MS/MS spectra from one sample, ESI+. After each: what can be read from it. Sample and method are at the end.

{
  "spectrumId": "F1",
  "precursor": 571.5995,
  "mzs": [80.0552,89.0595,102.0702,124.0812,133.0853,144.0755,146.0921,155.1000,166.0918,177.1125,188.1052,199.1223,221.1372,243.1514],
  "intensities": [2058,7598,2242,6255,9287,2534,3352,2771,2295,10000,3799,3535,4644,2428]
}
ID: Small ions: 144.0755 C5H10N3O2+, 89.0595 C4H9O2+. Commonly read as 89.0595 (polyethylene glycol unit), though other structures fit. Retention time: 4.1 min.

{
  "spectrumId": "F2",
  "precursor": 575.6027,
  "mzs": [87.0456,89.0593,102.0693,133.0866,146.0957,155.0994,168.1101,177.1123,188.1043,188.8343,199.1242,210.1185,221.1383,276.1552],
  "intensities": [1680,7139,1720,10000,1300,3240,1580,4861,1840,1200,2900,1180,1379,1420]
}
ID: Small ions: 146.0957 C10H12N+, 89.0593 C4H9O2+. Commonly read as 89.0593 (polyethylene glycol unit), though other structures fit. Retention time: 4.1 min.

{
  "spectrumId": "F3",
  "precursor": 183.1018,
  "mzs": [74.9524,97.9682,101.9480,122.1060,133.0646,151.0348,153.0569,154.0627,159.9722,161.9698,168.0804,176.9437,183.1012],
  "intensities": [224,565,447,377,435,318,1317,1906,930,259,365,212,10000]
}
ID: Ion C10H15O3+, likely [M+H]+ of C10H14O3; structure open. Retention time: 4.1 min.

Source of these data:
Species: Homo sapiens
Mass spectrometer: maXis
Study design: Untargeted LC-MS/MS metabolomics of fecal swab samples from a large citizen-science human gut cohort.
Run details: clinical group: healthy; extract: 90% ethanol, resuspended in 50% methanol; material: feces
Dataset: AmericanGut3K dataset
Tags: Fecal
